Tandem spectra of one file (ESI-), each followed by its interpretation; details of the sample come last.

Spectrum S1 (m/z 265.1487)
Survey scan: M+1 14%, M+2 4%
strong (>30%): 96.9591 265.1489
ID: Ion formula C12H25O4S-; adduct and structure open. This scan alone may not settle the call. It comes off at 701 s. Energy setting: 30.

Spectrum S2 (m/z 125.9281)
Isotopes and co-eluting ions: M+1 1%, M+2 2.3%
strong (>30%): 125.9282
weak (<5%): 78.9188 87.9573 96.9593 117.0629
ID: Reads as inorganic or metal-containing ion. It comes off at 702 s. Energy setting: 30.

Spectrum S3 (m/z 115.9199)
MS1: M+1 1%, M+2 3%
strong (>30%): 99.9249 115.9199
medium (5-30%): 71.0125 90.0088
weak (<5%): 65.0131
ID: Reads as inorganic or metal-containing ion. It comes off at 704 s. Energy setting: 30.

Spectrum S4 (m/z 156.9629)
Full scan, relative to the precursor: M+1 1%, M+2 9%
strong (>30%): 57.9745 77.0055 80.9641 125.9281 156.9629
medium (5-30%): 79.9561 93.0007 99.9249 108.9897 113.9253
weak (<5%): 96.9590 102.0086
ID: Reads as inorganic or metal-containing ion. It comes off at 704 s. Energy setting: 30.

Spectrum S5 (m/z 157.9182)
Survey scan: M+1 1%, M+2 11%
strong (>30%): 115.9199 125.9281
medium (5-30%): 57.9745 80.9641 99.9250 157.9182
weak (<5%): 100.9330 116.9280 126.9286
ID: Reads as inorganic or metal-containing ion. It comes off at 704 s. Energy setting: 30.

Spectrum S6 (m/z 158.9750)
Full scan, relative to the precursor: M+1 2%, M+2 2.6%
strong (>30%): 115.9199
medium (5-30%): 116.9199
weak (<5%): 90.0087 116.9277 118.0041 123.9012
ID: Reads as inorganic or metal-containing ion. It comes off at 705 s. Energy setting: 30.

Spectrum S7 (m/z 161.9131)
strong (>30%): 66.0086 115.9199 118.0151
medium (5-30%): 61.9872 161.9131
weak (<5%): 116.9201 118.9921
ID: Reads as inorganic or metal-containing ion. The spectrum may be mixed. It comes off at 705 s. Energy setting: 30.

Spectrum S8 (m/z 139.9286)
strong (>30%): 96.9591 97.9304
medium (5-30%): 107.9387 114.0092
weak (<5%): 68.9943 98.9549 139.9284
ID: Reads as inorganic or metal-containing ion. It comes off at 705 s. Energy setting: 30.

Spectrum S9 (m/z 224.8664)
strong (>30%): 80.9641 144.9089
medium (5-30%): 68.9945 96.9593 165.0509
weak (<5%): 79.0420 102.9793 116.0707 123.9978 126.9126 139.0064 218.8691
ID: Reads as inorganic or metal-containing ion. It comes off at 705 s. Energy setting: 30.

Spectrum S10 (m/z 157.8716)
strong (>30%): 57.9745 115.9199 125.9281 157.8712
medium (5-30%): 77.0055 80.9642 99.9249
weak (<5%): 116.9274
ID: Reads as inorganic or metal-containing ion. The spectrum may be mixed. It comes off at 705 s. Energy setting: 30.

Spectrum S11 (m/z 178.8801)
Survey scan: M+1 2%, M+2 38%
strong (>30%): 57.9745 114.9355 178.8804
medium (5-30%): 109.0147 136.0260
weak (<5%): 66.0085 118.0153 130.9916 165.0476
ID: Reads as inorganic or metal-containing ion. It comes off at 706 s. Energy setting: 30.

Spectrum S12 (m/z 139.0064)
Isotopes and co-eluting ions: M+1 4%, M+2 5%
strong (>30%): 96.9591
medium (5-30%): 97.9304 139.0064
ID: Likely formula C3H8O4S ([M-H]-, ion C3H7O4S-). It comes off at 706 s. Energy setting: 30.

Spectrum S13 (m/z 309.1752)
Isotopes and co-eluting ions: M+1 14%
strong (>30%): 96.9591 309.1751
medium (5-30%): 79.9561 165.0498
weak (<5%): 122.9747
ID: Ion formula probably C14H29O5S-. This scan alone may not settle the call. It comes off at 706 s. Energy setting: 30.

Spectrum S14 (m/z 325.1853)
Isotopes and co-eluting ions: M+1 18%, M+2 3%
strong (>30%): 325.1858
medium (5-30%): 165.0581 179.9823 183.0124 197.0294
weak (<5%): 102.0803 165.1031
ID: [M-H]- of C18H30O3S; a weak lead is Dodecylbenzenesulfonic acid, CCCCCCCCCCCCc1ccc(S(=O)(=O)O)cc1 or something close to it. This scan alone may not settle the call. It comes off at 707 s. Energy setting: 30.
Annotated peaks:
  183.0124 C8H7O3S- (loss of C10H22)
  197.0294 C9H9O3S- (loss of C9H20)
  325.1858 C18H29O3S- precursor
Possible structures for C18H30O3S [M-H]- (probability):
  Dodecylbenzenesulfonic acid, CCCCCCCCCCCCc1ccc(S(=O)(=O)O)cc1: 57%
  2-dodecylbenzenesulfonic acid, CCCCCCCCCCCCc1ccccc1S(=O)(=O)O: 7%
  4-dodecan-3-ylbenzenesulfonic acid, CCCCCCCCCC(CC)c1ccc(S(=O)(=O)O)cc1: 6%
  not listed: 30%

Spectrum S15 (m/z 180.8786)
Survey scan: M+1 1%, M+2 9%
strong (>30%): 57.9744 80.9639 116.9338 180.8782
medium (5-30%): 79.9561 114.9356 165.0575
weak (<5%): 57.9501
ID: Reads as inorganic or metal-containing ion. It comes off at 708 s. Energy setting: 30.

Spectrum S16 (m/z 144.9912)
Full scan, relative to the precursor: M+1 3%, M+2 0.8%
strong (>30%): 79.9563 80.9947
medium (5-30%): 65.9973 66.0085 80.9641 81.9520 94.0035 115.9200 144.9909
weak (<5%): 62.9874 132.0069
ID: Reads as inorganic or metal-containing ion. It comes off at 709 s. Energy setting: 30.

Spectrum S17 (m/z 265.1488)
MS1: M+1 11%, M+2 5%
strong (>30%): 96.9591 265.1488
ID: Ion formula C12H25O4S-; adduct and structure open. This scan alone may not settle the call. It comes off at 709 s. Energy setting: 30.

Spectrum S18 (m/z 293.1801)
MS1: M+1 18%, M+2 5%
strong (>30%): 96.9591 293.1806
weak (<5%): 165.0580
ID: Ion formula C14H29O4S-; adduct and structure open. This scan alone may not settle the call. It comes off at 709 s. Energy setting: 30.

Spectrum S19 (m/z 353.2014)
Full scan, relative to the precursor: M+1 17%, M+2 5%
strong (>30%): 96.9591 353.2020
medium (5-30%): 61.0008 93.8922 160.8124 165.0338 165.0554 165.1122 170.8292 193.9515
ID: Ion formula probably C16H33O6S-. This scan alone may not settle the call. It comes off at 709 s. Energy setting: 30.

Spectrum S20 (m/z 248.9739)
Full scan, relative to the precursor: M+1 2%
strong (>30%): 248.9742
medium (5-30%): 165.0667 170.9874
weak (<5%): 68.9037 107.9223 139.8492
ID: Reads as inorganic or metal-containing ion. It comes off at 711 s. Energy setting: 30.

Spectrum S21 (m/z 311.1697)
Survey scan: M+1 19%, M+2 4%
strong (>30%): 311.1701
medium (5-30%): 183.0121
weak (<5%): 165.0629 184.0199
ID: Likely formula C17H28O3S ([M-H]-, ion C17H27O3S-). Likely class: Benzene and substituted derivatives. This scan alone may not settle the call. It comes off at 711 s. Energy setting: 30.
Annotated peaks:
  183.0121 C8H7O3S- (loss of C9H20)
  311.1701 C17H27O3S- precursor
Possible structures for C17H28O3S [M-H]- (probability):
  4-undecan-3-ylbenzenesulfonic acid, CCCCCCCCC(CC)c1ccc(S(=O)(=O)O)cc1: 12%
  4-undecan-6-ylbenzenesulfonic acid, CCCCCC(CCCCC)c1ccc(S(=O)(=O)O)cc1: 10%
  C11-LAS, CCCCCCC(CCCC)c1ccc(S(=O)(=O)O)cc1: 6%
  4-undecan-2-ylbenzenesulfonic acid, CCCCCCCCCC(C)c1ccc(S(=O)(=O)O)cc1: 6%
  not listed: 66%

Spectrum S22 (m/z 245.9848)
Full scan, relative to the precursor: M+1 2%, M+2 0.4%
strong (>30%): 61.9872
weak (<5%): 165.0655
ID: Reads as inorganic or metal-containing ion. This scan alone may not settle the call. It comes off at 712 s. Energy setting: 30.

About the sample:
Organism or sample type: Homo sapiens
Mass spectrometer: Thermo Q Exactive Orbitrap
Strain: T24 bladder cancer cell line
Time: 24 h
Method: negative mode, reversed phase
Material: cultured cells
Run details: treatment: Hypoxia plus glucose restriction; sample source: T24 cells
Title: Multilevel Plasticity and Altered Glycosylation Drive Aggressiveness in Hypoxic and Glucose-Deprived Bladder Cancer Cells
